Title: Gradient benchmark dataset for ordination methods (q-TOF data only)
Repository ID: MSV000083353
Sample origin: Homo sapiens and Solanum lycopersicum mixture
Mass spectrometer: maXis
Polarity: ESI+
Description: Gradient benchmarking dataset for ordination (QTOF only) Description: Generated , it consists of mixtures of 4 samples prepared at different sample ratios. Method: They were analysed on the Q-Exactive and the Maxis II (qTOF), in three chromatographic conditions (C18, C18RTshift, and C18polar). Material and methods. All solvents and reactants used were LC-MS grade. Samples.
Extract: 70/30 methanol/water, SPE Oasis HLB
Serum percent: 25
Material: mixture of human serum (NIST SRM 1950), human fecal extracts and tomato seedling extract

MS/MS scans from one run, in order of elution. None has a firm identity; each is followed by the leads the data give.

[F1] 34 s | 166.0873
91.0532  91 C7H7+ loss of C2H5NO2 | 103.0544  1000 C8H7+ loss of CH5NO2 | 104.0566  57 | 118.0652  59 C8H8N+ loss of CH4O2 | 119.0721  60 | 120.0807  769 C8H10N+ loss of CH2O2 | 121.0845  126 | 130.0648  46 C9H8N+ loss of 2 H2O
Interpretation: [M+H]+ of C9H11NO2; best candidate, uncertain: Phenylalanine, NC(Cc1ccccc1)C(=O)O.
Possible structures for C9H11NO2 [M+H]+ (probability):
  Phenylalanine, NC(Cc1ccccc1)C(=O)O 66%
  something else 34%

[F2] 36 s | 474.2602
123.0441  93 C7H7O2+ (*Cc1ccc(O)c(O)c1) | 165.0555  218 C9H9O3+ (*C(=O)CCc1ccc(O)c(O)c1) | 222.0701  33 | 222.1127  1000 C12H16NO3+ (*CCCNC(=O)CCc1ccc(O)c(O)c1) | 223.1150  136 | 224.1187  35 | 236.1291  75 C13H18NO3+ (*CCCCNC(=O)CCc1ccc(O)c(O)c1) | 293.1799  42 | 457.2455  41 | 474.2586  268 precursor
Interpretation: Likely Di-dihydrocaffeoyl spermidine, O=C(CCc1ccc(O)c(O)c1)NCCCCNCCCNC(=O)CCc1ccc(O)c(O)c1 (C25H35N3O6, [M+H]+). Class: Phenols.
Possible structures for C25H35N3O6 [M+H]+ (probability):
  Di-dihydrocaffeoyl spermidine, O=C(CCc1ccc(O)c(O)c1)NCCCCNCCCNC(=O)CCc1ccc(O)c(O)c1 77%
  NCCCCN(CCCNC(=O)CCc1ccc(O)c(O)c1)C(=O)CCc1ccc(O)c(O)c1 6%
  NCCCNCCCCN(C(=O)CCc1ccc(O)c(O)c1)C(=O)CCc1ccc(O)c(O)c1 3%
  NCCCN(CCCCNC(=O)CCc1ccc(O)c(O)c1)C(=O)CCc1ccc(O)c(O)c1 3%
  something else 11%

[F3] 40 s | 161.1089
91.0539  99 C7H7+ loss of C3H6N2 | 103.0544  87 C8H7+ loss of C2H6N2 | 115.0542  324 C9H7+ loss of CH6N2 | 116.0503  47 C8H6N+ loss of C2H7N | 117.0613  262 | 118.0665  61 | 127.0544  33 | 128.0508  76 | 129.0546  52 | 142.0643  99 | 143.0731  562 C10H9N+• | 144.0805  1000 C10H10N+ loss of NH3 | 145.0853  149 | 155.0587  99
Interpretation: Likely Tryptamine, NCCc1c[nH]c2ccccc12 (C10H12N2, [M+H]+).
Possible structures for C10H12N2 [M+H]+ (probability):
  Tryptamine, NCCc1c[nH]c2ccccc12 81%
  something else 19%

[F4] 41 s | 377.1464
115.9594  41 | 133.9711  84 C2NO6+ | 172.0900  143 | 197.0851  50 | 198.0693  49 | 200.0791  98 | 202.1055  40 | 205.0526  33 | 205.1188  33 | 210.1158  32 | 216.0775  179 C11H10N3O2+ | 216.1183  33 | 225.0738  49 | 229.0843  53 | 229.1250  35 | 243.0883  1000 C12H11N4O2+ (*n1c2nc(=O)[nH]c(=O)c-2nc2cc(C)c(C)cc21) | 244.0856  88 C16H10N3+ | 247.9328  68 | 252.1122  39 | 268.0358  33 | 271.8823  35 | 280.1209  34 | 284.1028  38 | 294.1853  34 | 333.1711  34 | 353.9598  40 | 359.1356  44 C17H19N4O5+ loss of H2O | 377.1487  133 precursor
Interpretation: Likely Riboflavin, Cc1cc2nc3c(=O)[nH]c(=O)nc-3n(CC(O)C(O)C(O)CO)c2cc1C (C17H20N4O6, [M+H]+).
Possible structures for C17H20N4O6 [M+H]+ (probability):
  Riboflavin, Cc1cc2nc3c(=O)[nH]c(=O)nc-3n(CC(O)C(O)C(O)CO)c2cc1C 89%
  something else 11%

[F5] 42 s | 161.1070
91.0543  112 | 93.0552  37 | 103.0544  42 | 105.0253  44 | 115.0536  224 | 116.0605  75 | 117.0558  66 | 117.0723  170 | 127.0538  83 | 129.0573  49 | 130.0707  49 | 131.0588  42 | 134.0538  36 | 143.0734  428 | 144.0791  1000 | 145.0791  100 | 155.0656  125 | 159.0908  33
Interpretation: Likely Tryptamine, NCCc1c[nH]c2ccccc12 (C10H12N2, [M+H]+).

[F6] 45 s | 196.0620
80.0516  73 | 107.0505  47 | 108.0438  1000 C6H6NO+ loss of C3H4O3 | 109.0219  32 | 109.0472  119 | 110.0585  93 | 123.0459  36 | 135.0440  77 C8H7O2+ loss of CH3NO2 | 136.0390  686 C7H6NO2+ loss of C2H4O2 | 137.0415  84 | 138.0644  108 | 150.0546  50 C8H8NO2+ loss of CH2O2 | 154.0521  69 | 178.0486  185 C9H8NO3+ loss of H2O | 179.0535  56
Interpretation: Likely N-Acetyl Mesalazine, CC(=O)Nc1ccc(O)c(C(=O)O)c1 (C9H9NO4, [M+H]+). A better scan would help confirm this.
Possible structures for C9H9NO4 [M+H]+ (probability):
  N-Acetyl Mesalazine, CC(=O)Nc1ccc(O)c(C(=O)O)c1 89%
  something else 11%

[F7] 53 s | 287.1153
105.0068  58 | 105.0347  318 C7H5O+ | 109.0700  65 | 120.0853  61 | 145.0781  60 | 147.1008  63 | 150.0913  94 C9H12NO+ | 157.0702  106 | 158.0836  79 | 168.1031  936 | 170.0742  122 | 172.0884  1000 C12H12O+• | 173.1075  763 C11H13N2+ | 174.1059  108 | 175.0883  65 | 186.1030  64 C11H12N3+ | 189.1020  128 C11H13N2O+ loss of C3H2N2O2 | 198.0680  198 | 198.0997  100 | 199.0682  74 | 200.0838  229 | 216.0760  427 C11H10N3O2+ loss of C3H5NO | 216.1153  151 | 217.0794  94 | 218.0908  91 C11H12N3O2+ loss of C3H3NO | 243.0894  946 | 244.0972  340 | 287.1158  479 precursor
Interpretation: [M+H]+ of C14H14N4O3; best candidate, uncertain: 10-(2-hydroxyethyl)-7,8-dimethylbenzo[g]pteridine-2,4-dione, Cc1cc2nc3c(=O)[nH]c(=O)nc-3n(CCO)c2cc1C. A better scan would help confirm this.
Possible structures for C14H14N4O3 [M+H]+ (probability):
  10-(2-hydroxyethyl)-7,8-dimethylbenzo[g]pteridine-2,4-dione, Cc1cc2nc3c(=O)[nH]c(=O)nc-3n(CCO)c2cc1C 64%
  something else 36%

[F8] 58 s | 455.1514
107.0489  123 C7H7O+ | 123.0446  40 C7H7O2+ | 139.0413  30 | 181.0615  47 | 199.0093  32 | 199.0752  1000 C13H11O2+ | 200.0775  183 | 202.0164  35 | 209.0735  46 | 211.0793  43 | 239.0724  149 | 241.0798  31 | 251.0687  43 C16H11O3+ | 255.0680  93 | 257.0777  31 | 331.1026  30 | 332.1038  38 | 349.1157  56 | 361.8918  30 | 453.2448  30
Interpretation: Ion C28H23O6+, likely [M+H]+ of C28H22O6; structure open. A better scan would help confirm this.
Possible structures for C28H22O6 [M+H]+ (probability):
  Pallidol, Oc1ccc(C2c3c(O)cc(O)cc3C3C(c4ccc(O)cc4)c4c(O)cc(O)cc4C23)cc1 20%
  epsilon-viniferin, Oc1ccc(C=Cc2cc(O)cc3c2C(c2cc(O)cc(O)c2)C(c2ccc(O)cc2)O3)cc1 4%
  Oc1ccc(C=Cc2cc(O)cc3c2C(c2ccc(O)cc2O)C(c2ccc(O)cc2)O3)cc1 3%
  something else 73%

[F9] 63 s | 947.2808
165.0890  38 | 181.0811  36 | 285.1385  35 | 323.1483  34 | 331.0822  1000 C17H15O7+ | 332.0860  157 | 367.1097  42 | 493.1348  190 C23H25O12+ | 518.0394  41 | 622.0433  55 | 785.2172  96 C34H41O21+ | 786.2276  54
Interpretation: [M]+ of C44H51O23; a weak lead is Malvidin-3-(p-coumaroyl)-rutinoside-5-glucoside, COc1cc(-c2[o+]c3cc(O)cc(OC4OC(CO)C(O)C(O)C4O)c3cc2OC2OC(COC3OC(C)C(OC(=O)C=Cc4ccc(O)cc4)C(O)C3O)C(O)C(O)C2O)cc(OC)c1O or something close to it.
Possible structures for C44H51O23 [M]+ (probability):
  Malvidin-3-(p-coumaroyl)-rutinoside-5-glucoside, COc1cc(-c2[o+]c3cc(O)cc(OC4OC(CO)C(O)C(O)C4O)c3cc2OC2OC(COC3OC(C)C(OC(=O)C=Cc4ccc(O)cc4)C(O)C3O)C(O)C(O)C2O)cc(OC)c1O 50%
  COc1cc(-c2[o+]c3cc(O)cc(OC4OC(CO)C(O)C(O)C4O)c3cc2OC2OC(COC3OC(C)C(O)C(O)C3O)C(O)C(OC(=O)C=Cc3ccc(O)cc3)C2O)cc(OC)c1O 4%
  something else 46%

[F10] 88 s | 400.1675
113.9654  106 C3NO2S+ | 115.9596  1000 | 125.9905  141 | 127.0383  63 C6H7O3+ | 131.9787  65 | 133.9706  575 | 151.9798  104 | 221.1071  979 C15H13N2+ | 222.1122  126 | 246.9231  76 | 247.1221  172 C17H15N2+ | 247.9309  114 | 269.9340  94 | 270.9248  62 | 271.9297  112 | 274.9339  163 | 287.9520  69 | 289.9432  96 | 290.9377  68 | 292.9248  68 | 309.9824  61 | 311.9532  65 | 313.9372  75 | 333.9510  135 | 352.2052  85 | 373.9567  63 | 373.9846  64 | 393.9620  61
Interpretation: Tentative composition C21H26N3O3S+. A better scan would help confirm this.

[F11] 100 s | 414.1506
97.9658  33 | 107.0490  32 | 164.9577  39 | 164.9964  33 | 172.0961  35 | 185.1648  34 | 195.1061  33 | 196.0720  35 | 211.0924  46 | 221.1073  1000 C15H13N2+ | 222.1084  208 | 247.1225  150 C17H15N2+ | 263.9041  41 | 267.1039  33 | 287.1562  38 | 307.1364  36 | 318.9667  33 | 331.2241  38 | 344.2578  32 | 353.1641  34 | 366.1423  32 | 366.1830  113 C21H24N3O3+ loss of OS | 393.1410  32 | 394.1038  46 | 411.1631  48 | 412.1604  61
Interpretation: Ion C21H24N3O4S+, likely [M+H]+ of C21H23N3O4S; structure open.

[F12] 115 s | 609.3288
123.0421  101 C5H5N3O+• | 129.1274  54 C8H17O+ | 136.0744  91 | 136.0920  62 | 139.0281  55 | 147.0398  69 C4H7N2O4+ | 159.1001  57 | 167.0344  48 | 189.1394  51 C12H17N2+ | 207.0462  57 | 207.1507  134 C12H19N2O+ | 222.0464  85 | 222.1123  1000 C12H16NO3+ | 223.1189  57 | 225.1222  51 C11H17N2O3+ | 247.2354  61 | 250.1498  59 | 293.1857  233 C16H25N2O3+ | 298.1241  54 C21H16NO+ | 317.1130  50 C16H17N2O5+ | 322.2266  55 C21H28N3+ | 371.1947  124 | 372.1841  54 | 427.2766  54 C29H35N2O+ | 445.2697  65 C25H37N2O5+ | 446.1304  51 | 607.2943  87 | 609.3307  646 precursor
Interpretation: Ion C33H45N4O7+, likely [M+H]+ of C33H44N4O7; structure open.

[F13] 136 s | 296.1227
81.0555  54 | 129.9717  76 | 149.0571  57 | 159.0238  91 | 178.0913  53 | 183.0307  80 | 187.0156  93 | 191.0670  59 | 209.0251  118 | 210.0385  1000 C13H8NS+ (*C1=Nc2ccccc2Sc2ccccc21) | 211.0430  125 | 220.0916  54 C11H14N3S+ loss of C6H4 | 221.1061  208 C15H13N2+ loss of C2H5NS | 222.1158  67 | 229.0633  69 | 232.9149  57 | 247.1228  103 C17H15N2+ loss of H3NS | 253.0799  330 C15H13N2S+ loss of C2H5N | 253.1509  59 | 254.0863  116 | 256.9069  61 | 271.8434  53 | 279.1066  102 | 294.1092  57 | 296.1220  268 precursor
Interpretation: Likely c1ccc2c(c1)N=C(N1CCNCC1)c1ccccc1S2 (C17H17N3S, [M+H]+).
Possible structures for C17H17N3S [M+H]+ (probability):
  c1ccc2c(c1)N=C(N1CCNCC1)c1ccccc1S2 87%
  something else 13%

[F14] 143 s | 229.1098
108.0565  82 C5H6N3+ | 118.0683  84 | 120.0753  86 | 128.9387  57 | 132.0758  70 | 144.0638  61 | 144.0842  53 | 145.0765  66 C9H9N2+ loss of C3H4N2O | 147.0887  85 | 157.0757  125 C10H9N2+ loss of C2H4N2O | 158.0458  56 | 159.0930  411 | 169.0831  55 | 170.0825  68 | 171.0800  272 | 174.1030  105 C10H12N3+ loss of C2HNO | 175.0862  67 C10H11N2O+ loss of C2H2N2 | 176.0979  72 | 184.0833  137 | 186.1038  1000 C11H12N3+ loss of HNCO | 187.1086  181 | 199.1040  53 | 201.1142  163 C11H13N4+ loss of CO | 202.0971  67 C11H12N3O+ loss of HCN | 202.1243  55 | 214.0824  96 | 215.0214  59 | 229.1060  281 precursor
Interpretation: Ion C12H13N4O+, likely [M+H]+ of C12H12N4O; structure open.

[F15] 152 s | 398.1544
115.9599  90 | 133.9683  41 | 172.0970  44 C8H14NO3+ | 210.0380  187 C13H8NS+ (*C1=Nc2ccccc2Sc2ccccc21) | 211.0420  31 | 221.1080  385 C15H13N2+ | 222.1078  39 | 247.1250  96 C14H19N2S+ | 248.1272  32 | 253.0801  1000 C15H13N2S+ | 254.0844  130 | 255.0774  42 C14H11N2O3+ | 279.0929  319 | 398.1510  81 precursor
Interpretation: Likely O=C(O)COCCN1CCN(C2=Nc3ccccc3Sc3ccccc32)CC1 (C21H23N3O3S, [M+H]+).
Possible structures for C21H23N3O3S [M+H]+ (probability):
  O=C(O)COCCN1CCN(C2=Nc3ccccc3Sc3ccccc32)CC1 72%
  something else 28%

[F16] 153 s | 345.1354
105.0351  110 | 107.0552  111 | 120.0821  56 | 123.0448  207 C7H7O2+ | 123.1117  58 | 131.0513  68 | 137.0607  169 C8H9O2+ | 138.0627  54 | 147.0455  53 | 151.0745  51 C9H11O2+ | 161.0581  114 | 163.0757  1000 C10H11O2+ | 164.0782  88 | 173.0602  54 C11H9O2+ | 175.0739  427 | 176.0800  51 | 195.0862  50 C7H15O6+ | 200.0502  55 | 202.1036  55 | 204.0759  70 | 205.0804  51 | 263.1043  73 | 267.1061  78 | 269.1138  49 | 279.0048  51 | 283.1475  55 | 294.0917  115 | 309.1154  81
Interpretation: Tentative composition C19H21O6+. A better scan would help confirm this.

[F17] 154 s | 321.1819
108.0817  708 C7H10N+ | 109.0830  85 | 122.0959  71 C8H12N+ | 126.0927  147 | 132.0814  42 C9H10N+ | 134.0965  44 C9H12N+ | 136.0751  507 C8H10NO+ | 137.0807  64 | 148.9674  38 | 150.0909  1000 C9H12NO+ | 151.0973  114 C6H15O4+ | 168.1038  324 | 169.1079  42 | 178.0867  380 C10H12NO2+ | 179.0850  40 | 196.0959  234 C10H14NO3+ | 197.0985  40 | 228.0473  36 | 233.1672  144 | 234.1693  47 | 261.1602  47 C15H21N2O2+ loss of C2H4O2 | 275.1747  68 C16H23N2O2+ loss of CH2O2 | 285.1632  45
Interpretation: Ion C17H25N2O4+, likely [M+H]+ of C17H24N2O4; structure open.

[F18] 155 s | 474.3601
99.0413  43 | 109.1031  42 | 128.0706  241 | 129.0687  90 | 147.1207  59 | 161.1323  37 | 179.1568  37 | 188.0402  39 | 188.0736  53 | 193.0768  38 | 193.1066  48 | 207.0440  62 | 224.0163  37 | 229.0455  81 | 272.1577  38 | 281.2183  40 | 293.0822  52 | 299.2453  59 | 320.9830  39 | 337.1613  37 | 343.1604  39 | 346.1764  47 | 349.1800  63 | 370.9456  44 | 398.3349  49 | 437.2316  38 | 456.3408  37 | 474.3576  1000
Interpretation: Tentative composition C29H48NO4+.

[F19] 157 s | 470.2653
126.0958  34 | 166.0849  91 | 180.1015  55 C10H14NO2+ | 272.1477  39 | 285.1635  63 | 344.1744  60 | 345.1810  1000 C19H25N2O4+ | 346.1852  188 | 470.2649  434 precursor
Interpretation: Tentative composition C26H36N3O5+. May be an in-source fragment.
